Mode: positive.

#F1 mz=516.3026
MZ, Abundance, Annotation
69.034, 182, C4H5O+
83.049, 103, C5H7O+
87.044, 418, C4H7O2+
89.060, 999, C4H9O2+
90.063, 45, 
95.049, 41, C6H7O+
99.044, 380, C5H7O2+
111.044, 297, C6H7O2+
125.060, 68, C7H9O2+
131.071, 46, C6H11O3+
133.086, 517, C6H13O3+
134.090, 48, 
155.070, 199, C8H11O3+
173.081, 43, C8H13O4+
177.112, 57, C8H17O4+
195.123, 44, C8H19O5+
305.159, 42, 
499.275, 90, C22H43O12+
Interpretation: Ion formula probably C22H46NO12+. Retention time: 2.6 min.
Possible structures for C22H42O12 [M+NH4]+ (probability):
  OCCOCCOCCOCCOC1COC2C(OCCOCCOCCOCCO)COC12, p=28%
  O=C(CCCCC(=O)OCCOCCOCCOCCO)OCCOCCOCCOCCO, p=6%
  OCCOCCOCCOCCOCCOC1COC2C(OCCOCCOCCO)COC12 (in silico), p=3%
  none of these, p=63%

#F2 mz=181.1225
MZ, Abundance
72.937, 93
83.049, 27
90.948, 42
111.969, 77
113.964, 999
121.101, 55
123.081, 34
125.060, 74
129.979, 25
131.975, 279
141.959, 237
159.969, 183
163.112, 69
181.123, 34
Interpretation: Ion formula C11H17O2+; adduct and structure open. A better scan would help confirm this. Much of the strong signal is not assigned to this ion. Retention time: 2.6 min.

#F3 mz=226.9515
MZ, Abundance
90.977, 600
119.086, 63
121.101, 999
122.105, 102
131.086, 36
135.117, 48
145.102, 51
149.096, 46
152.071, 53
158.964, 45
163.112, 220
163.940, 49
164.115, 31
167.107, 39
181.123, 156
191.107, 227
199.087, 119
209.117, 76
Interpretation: No annotation. Retention time: 2.6 min.

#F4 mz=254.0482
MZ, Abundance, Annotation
87.044, 66, C4H7O2+
89.060, 81, 
124.018, 53, 
125.060, 53, C7H9O2+
142.146, 54, 
149.071, 54, 
176.071, 61, C10H10NO2+
177.025, 100, C9H7NOS+•
177.091, 59, 
190.033, 92, C10H8NOS+
194.027, 53, C9H8NO2S+
202.051, 57, C11H8NO3+
232.928, 79, 
235.060, 71, 
236.038, 999, C11H10NO3S+
237.041, 126, 
239.103, 118, 
254.048, 586, C11H12NO4S+ (precursor)
Interpretation: Likely formula C11H11NO4S ([M+H]+, ion C11H12NO4S+). Retention time: 2.6 min.

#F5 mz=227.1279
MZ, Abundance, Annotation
90.977, 483, 
107.086, 40, C8H11+
119.086, 49, C9H11+
121.101, 999, C9H13+
122.105, 105, 
131.086, 36, 
135.117, 32, 
145.102, 36, 
147.117, 37, 
149.096, 46, C10H13O+
158.964, 50, 
163.112, 210, C11H15O+
163.940, 36, 
181.123, 158, C11H17O2+
191.107, 213, C12H15O2+
199.087, 44, 
209.117, 86, C12H17O3+
227.128, 130, C12H19O4+ (precursor)
Interpretation: Likely formula C12H18O4 ([M+H]+, ion C12H19O4+). Retention time: 2.6 min.
Possible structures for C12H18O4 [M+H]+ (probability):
  O=C(O)CC1CCC2C(CC(=O)O)CCC12, p=12%
  2-[3-(carboxymethyl)-2-bicyclo[2.2.2]octanyl]acetic acid, O=C(O)CC1C2CCC(CC2)C1CC(=O)O, p=6%
  none of these, p=82%

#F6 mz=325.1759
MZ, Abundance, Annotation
83.086, 38, 
126.092, 91, C7H12NO+
136.076, 85, C8H10NO+
164.071, 999, C9H10NO2+
165.074, 115, 
182.082, 679, C9H12NO3+
183.085, 78, 
Interpretation: Likely formula C16H24N2O5 ([M+H]+, ion C16H25N2O5+). A better scan would help confirm this. Retention time: 2.7 min.

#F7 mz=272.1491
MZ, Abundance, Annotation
84.960, 75, 
90.977, 161, 
110.060, 302, C6H8NO+
124.076, 348, C7H10NO+
134.060, 119, C8H8NO+
136.076, 90, C8H10NO+
138.055, 192, C7H8NO2+
152.071, 702, C8H10NO2+
162.055, 158, 
170.081, 172, C8H12NO3+
180.066, 999, 
181.069, 82, 
192.911, 79, 
198.076, 213, C9H12NO4+
208.097, 256, C11H14NO3+
226.107, 943, C11H16NO4+
227.111, 173, 
248.900, 96, 
Interpretation: Likely formula C13H21NO5 ([M+H]+, ion C13H22NO5+). Retention time: 2.7 min.

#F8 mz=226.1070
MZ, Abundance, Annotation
90.977, 999, 
109.065, 46, C7H9O+
110.060, 52, C6H8NO+
119.086, 102, C9H11+
121.101, 125, C9H13+
124.076, 62, C7H10NO+
138.055, 83, C7H8NO2+
143.997, 42, 
152.071, 165, C8H10NO2+
158.964, 100, 
165.091, 46, C10H13O2+
166.086, 630, C9H12NO2+
167.090, 121, 
167.107, 43, C10H15O2+
180.066, 144, C9H10NO3+
184.098, 55, C9H14NO3+
208.097, 140, C11H14NO3+
226.107, 202, C11H16NO4+ (precursor)
Interpretation: Ion formula probably C11H16NO4+. Retention time: 2.7 min.

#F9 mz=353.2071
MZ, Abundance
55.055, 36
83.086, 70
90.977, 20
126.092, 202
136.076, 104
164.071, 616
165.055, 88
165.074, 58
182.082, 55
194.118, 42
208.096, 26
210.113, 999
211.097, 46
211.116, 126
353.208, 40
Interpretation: Ranked ion formulas (unconfirmed): C18H29N2O5+ (score 0.49, explains 76%). Fragments with one fitting formula: 136.076 C8H10NO+, 126.092 C7H12NO+, 83.086 C6H11+. Retention time: 2.7 min.

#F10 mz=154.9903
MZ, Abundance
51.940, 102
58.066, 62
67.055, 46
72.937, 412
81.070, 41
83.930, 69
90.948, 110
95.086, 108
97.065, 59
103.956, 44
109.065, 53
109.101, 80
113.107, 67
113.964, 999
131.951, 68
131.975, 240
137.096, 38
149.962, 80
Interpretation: Likely inorganic or metal-containing ion. Retention time: 2.7 min.

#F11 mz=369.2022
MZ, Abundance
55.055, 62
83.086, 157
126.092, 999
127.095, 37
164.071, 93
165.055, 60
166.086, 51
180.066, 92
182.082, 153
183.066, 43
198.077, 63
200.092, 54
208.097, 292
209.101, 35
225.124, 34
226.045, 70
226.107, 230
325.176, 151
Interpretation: Ranked ion formulas (unconfirmed): C18H29N2O6+ (score 0.61, explains 87%). The first would be C18H28N2O6 as [M+H]+. If C18H29N2O6+: main product ions: 325.176 C16H25N2O5+, 226.107 C11H16NO4+, 208.097 C11H14NO3+, 200.092 C9H14NO4+, 198.077 C9H12NO4+, 183.066 C9H11O4+, 182.082 C9H12NO3+, 180.066 C9H10NO3+, 166.086 C9H12NO2+, 165.055 C9H9O3+, 164.071 C9H10NO2+, 126.092 C7H12NO+, 83.086 C6H11+, 55.055 C4H7+. Retention time: 2.7 min.

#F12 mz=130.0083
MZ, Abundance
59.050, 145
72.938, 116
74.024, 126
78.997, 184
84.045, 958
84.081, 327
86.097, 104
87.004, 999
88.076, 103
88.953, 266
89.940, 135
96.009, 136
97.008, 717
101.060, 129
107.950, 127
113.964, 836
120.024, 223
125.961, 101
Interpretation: No annotation. Retention time: 2.8 min.

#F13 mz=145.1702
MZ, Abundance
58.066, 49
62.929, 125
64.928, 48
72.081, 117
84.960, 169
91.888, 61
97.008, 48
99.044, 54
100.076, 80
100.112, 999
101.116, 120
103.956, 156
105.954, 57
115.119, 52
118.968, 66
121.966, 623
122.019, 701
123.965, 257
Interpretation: Likely formula C8H20N2 ([M+H]+, ion C8H21N2+). Much of the strong signal is not assigned to this ion. Retention time: 2.8 min.

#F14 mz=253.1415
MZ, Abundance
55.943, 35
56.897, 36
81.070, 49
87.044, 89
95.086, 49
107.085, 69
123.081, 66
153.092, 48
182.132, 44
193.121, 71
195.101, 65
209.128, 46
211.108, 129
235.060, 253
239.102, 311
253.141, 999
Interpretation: Mass differences fit C2H4O2 to 193.121. Fragments with one fitting formula: 107.085 C8H11+, 95.086 C7H11+, 87.044 C4H7O2+, 81.070 C6H9+. Retention time: 2.9 min.

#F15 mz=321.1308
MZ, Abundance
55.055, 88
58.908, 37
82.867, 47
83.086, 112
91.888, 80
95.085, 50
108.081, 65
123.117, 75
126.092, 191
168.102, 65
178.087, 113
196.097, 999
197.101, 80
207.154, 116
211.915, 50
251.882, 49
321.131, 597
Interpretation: Ion formula C15H22NaO6+; adduct and structure open. Another ion of the same compound would help confirm this. Much of the strong signal is not assigned to this ion. Retention time: 2.9 min.

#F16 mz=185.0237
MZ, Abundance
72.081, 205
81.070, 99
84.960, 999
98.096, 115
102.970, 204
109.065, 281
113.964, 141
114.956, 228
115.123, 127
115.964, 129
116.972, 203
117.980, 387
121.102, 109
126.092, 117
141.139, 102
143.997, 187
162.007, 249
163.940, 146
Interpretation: Likely inorganic or metal-containing ion. Retention time: 2.9 min.

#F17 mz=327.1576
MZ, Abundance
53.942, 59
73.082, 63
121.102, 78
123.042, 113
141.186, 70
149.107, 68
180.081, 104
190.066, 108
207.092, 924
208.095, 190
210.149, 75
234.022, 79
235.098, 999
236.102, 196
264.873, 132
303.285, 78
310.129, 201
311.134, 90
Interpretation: Ranked ion formulas (unconfirmed): C19H20N4Na+ (score 0.08, explains 45%). Fragments with one fitting formula: 149.107 C9H13N2+, 121.102 C9H13+. Retention time: 3.0 min.

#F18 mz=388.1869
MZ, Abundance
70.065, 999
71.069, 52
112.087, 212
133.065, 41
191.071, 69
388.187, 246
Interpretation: Ranked ion formulas (unconfirmed): C20H26N3O5+ (score 0.88, explains 71%). The first would be C20H25N3O5 as [M+H]+. If C20H26N3O5+: fragment formulas: 191.071 C11H11O3+, 133.065 C9H9O+, 112.087 C5H10N3+, 70.065 C4H8N+. Retention time: 3.0 min.

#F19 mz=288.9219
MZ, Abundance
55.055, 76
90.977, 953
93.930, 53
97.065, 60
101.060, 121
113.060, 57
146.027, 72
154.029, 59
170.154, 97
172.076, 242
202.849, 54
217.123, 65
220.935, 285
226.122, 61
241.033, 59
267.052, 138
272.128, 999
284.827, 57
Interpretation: Fragments with one fitting formula: 55.055 C4H7+. Retention time: 3.0 min.

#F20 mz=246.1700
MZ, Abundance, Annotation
81.070, 87, C6H9+
91.888, 78, 
107.086, 55, C8H11+
109.065, 357, C7H9O+
123.081, 113, C8H11O+
123.117, 90, C9H15+
124.087, 999, 
135.081, 87, C9H11O+
147.117, 100, C11H15+
165.128, 65, C11H17O+
169.086, 380, C9H13O3+
170.090, 75, 
175.112, 107, C12H15O+
183.139, 57, C11H19O2+
193.123, 179, C12H17O2+
211.133, 62, C12H19O3+
224.928, 96, 
233.021, 67, 
Interpretation: Likely formula C12H20O4 ([M+NH4]+, ion C12H24NO4+). Retention time: 3.1 min.

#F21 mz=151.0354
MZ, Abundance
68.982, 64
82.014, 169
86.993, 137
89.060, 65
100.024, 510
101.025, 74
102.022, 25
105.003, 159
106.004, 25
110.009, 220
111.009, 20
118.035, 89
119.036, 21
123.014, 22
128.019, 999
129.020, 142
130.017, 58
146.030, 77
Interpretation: Reads as magnesium adduct ion (MgC5H7N2O2+). Retention time: 3.1 min.

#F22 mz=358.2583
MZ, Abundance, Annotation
67.054, 73, C5H7+
67.075, 80, 
73.054, 72, 
79.054, 114, C6H7+
81.070, 72, C6H9+
86.097, 87, C5H12N+
90.092, 100, C4H12NO+
123.117, 347, C9H15+
126.091, 86, C7H12NO+
130.123, 999, C7H16NO+
250.062, 80, 
286.050, 72, 
331.717, 76, 
358.259, 336, C19H36NO5+ (precursor)
Interpretation: Likely formula C19H35NO5 ([M+H]+, ion C19H36NO5+). Class: Fatty Acyls. Retention time: 3.1 min.

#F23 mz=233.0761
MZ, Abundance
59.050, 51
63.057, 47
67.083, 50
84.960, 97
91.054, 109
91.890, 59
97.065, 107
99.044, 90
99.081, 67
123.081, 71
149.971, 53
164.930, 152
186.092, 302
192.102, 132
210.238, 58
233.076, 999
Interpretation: Fragments with one fitting formula: 99.044 C5H7O2+, 91.054 C7H7+, 59.050 C3H7O+. Retention time: 3.1 min.

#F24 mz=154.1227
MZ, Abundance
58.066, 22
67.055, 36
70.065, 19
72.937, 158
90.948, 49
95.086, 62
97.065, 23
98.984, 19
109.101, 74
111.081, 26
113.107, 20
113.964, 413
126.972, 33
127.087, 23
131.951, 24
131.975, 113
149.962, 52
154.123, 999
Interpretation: Likely inorganic or metal-containing ion. Retention time: 3.1 min.

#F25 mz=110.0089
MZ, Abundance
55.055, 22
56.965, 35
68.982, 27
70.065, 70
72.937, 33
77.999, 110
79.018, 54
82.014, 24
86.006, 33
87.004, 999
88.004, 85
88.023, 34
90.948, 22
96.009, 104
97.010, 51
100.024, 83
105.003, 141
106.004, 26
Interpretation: Reads as magnesium adduct ion (MgC3H4NO2+). Retention time: 3.1 min.
